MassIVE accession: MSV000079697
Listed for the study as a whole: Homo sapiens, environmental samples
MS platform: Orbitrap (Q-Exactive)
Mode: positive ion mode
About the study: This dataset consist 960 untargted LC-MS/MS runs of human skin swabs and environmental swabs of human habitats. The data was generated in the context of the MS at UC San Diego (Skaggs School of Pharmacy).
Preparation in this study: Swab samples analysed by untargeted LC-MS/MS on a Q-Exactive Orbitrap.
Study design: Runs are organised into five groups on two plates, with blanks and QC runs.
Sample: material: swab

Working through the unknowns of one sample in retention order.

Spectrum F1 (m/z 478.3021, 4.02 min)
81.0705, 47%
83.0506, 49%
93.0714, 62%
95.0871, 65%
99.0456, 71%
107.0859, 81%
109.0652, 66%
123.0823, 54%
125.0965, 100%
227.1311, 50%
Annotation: Ion formula C23H44NO9+; adduct and structure open. This scan alone may not settle the call.

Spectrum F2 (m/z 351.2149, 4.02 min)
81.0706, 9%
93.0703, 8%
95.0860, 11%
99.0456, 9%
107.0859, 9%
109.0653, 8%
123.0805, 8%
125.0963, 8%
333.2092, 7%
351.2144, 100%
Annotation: Ion formula C18H32NaO5+; adduct and structure open. This ion alone may not settle the call.

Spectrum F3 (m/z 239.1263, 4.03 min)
81.0706, 12% C6H9+
89.0603, 19% C4H9O2+
95.0507, 11%
105.0339, 100% C7H5O+
106.0385, 10%
107.0860, 10% C8H11+
163.0754, 88%
164.0789, 11%
178.1227, 12%
239.1256, 88% C11H20NaO4+ precursor
Annotation: Ion C11H20NaO4+, likely [M+Na]+ of C11H20O4; structure open. This ion alone may not settle the call.

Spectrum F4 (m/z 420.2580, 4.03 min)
95.0860, 72% C7H11+
97.1017, 31% C7H13+
125.0963, 55%
189.1120, 50% C9H17O4+
213.1119, 26% C11H17O4+
215.1277, 61% C11H19O4+
227.1276, 100% C12H19O4+
245.1382, 71% C12H21O5+
385.2222, 86% C20H33O7+ (loss of H2O + NH3)
386.2262, 22%
Annotation: Tentative composition C20H38NO8+.

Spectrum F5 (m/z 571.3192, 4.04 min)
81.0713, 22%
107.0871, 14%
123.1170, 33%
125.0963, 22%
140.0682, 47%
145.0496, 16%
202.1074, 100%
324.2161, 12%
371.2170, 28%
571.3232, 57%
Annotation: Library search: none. Formula: undetermined. Low-mass fragments fit 123.1170 C9H15+.

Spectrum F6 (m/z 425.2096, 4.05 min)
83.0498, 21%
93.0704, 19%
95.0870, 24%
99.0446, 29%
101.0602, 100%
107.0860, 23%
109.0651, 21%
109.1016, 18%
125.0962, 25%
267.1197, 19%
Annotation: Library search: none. Formula: undetermined. Low-mass fragments fit 109.1016 C8H13+, 109.0651 C7H9O+, 107.0860 C8H11+, 101.0602 C5H9O2+, 99.0446 C5H7O2+, 93.0704 C7H9+, 83.0498 C5H7O+.

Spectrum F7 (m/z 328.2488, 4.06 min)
76.0399, 100% C2H6NO2+
81.0705, 68% C6H9+
83.0862, 51% C6H11+
95.0860, 72% C7H11+
97.1017, 43% C7H13+
107.0859, 47% C8H11+
109.1015, 53% C8H13+
125.0978, 48%
271.2268, 57% C16H31O3+ (loss of C2H3NO)
293.2157, 67%
Annotation: Ion C18H34NO4+, likely [M+H]+ of C18H33NO4; structure open. Class: Carboxylic acids and derivatives.

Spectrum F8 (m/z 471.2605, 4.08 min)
97.1016, 41% C7H13+
107.0859, 35% C8H11+
111.0444, 37% C6H7O2+
125.0962, 75%
163.1116, 42% C11H15O+
181.1220, 34% C11H17O2+
189.1122, 34% C9H17O4+
191.1095, 37%
227.1275, 100% C12H19O4+
471.2657, 46%
Annotation: Tentative composition C24H39O9+.

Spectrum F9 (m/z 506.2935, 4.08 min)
125.0962, 38%
163.1116, 22% C11H15O+
181.1223, 20% C11H17O2+
189.1121, 30% C9H17O4+
191.1066, 19% C12H15O2+
227.1275, 100% C12H19O4+
245.1382, 62% C12H21O5+
283.1588, 20%
453.2479, 21% C24H37O8+ (loss of 2 H2O + NH3)
471.2588, 39% C24H39O9+ (loss of H2O + NH3)
Annotation: Tentative composition C24H44NO10+.

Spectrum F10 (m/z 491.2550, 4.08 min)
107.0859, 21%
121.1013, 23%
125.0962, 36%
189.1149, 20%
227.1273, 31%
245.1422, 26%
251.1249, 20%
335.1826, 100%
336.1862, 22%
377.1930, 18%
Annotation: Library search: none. Formula: undetermined. Low-mass fragments fit 121.1013 C9H13+, 107.0859 C8H11+.

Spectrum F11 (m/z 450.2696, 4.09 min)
97.1016, 25% C7H13+
125.0962, 47%
171.1015, 10% C9H15O3+
189.1120, 49% C9H17O4+
227.1276, 100% C12H19O4+
228.1312, 15%
245.1381, 47% C12H21O5+
397.2219, 21% C21H33O7+ (loss of 2 H2O + NH3)
415.2324, 64% C21H35O8+ (loss of H2O + NH3)
416.2358, 18%
Annotation: Tentative composition C21H40NO9+.

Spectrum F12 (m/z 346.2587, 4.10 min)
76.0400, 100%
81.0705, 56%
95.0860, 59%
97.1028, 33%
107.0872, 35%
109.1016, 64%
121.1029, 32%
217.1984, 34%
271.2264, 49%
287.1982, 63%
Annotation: Ion C18H36NO5+, likely [M+H]+ of C18H35NO5; structure open.

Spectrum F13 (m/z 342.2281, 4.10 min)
76.0399, 41% C2H6NO2+
83.0861, 33% C6H11+
95.0860, 61% C7H11+
97.1016, 36% C7H13+
98.9846, 34%
125.0962, 58%
182.1176, 36% C10H16NO2+
189.1121, 100% C9H17O4+
243.0991, 39%
249.1846, 56% C16H25O2+ (loss of C2H7NO3)
Annotation: A weak lead: FA 16:2;O2 amide of glycine, C18H31NO5, [M+H]+.

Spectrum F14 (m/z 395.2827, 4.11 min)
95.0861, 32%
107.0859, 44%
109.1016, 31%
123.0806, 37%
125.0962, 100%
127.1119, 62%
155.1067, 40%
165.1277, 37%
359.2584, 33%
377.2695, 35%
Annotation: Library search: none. Tentative formulas, best first: C20H43O5S+ 0.15. Low-mass fragments fit 165.1277 C11H17O+, 127.1119 C8H15O+, 109.1016 C8H13+, 107.0859 C8H11+, 95.0861 C7H11+.

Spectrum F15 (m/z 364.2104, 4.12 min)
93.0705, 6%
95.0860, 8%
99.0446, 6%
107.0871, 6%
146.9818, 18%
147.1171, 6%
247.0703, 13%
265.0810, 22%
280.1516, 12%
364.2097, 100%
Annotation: Tentative composition C18H31NNaO5+. This ion alone may not settle the call.
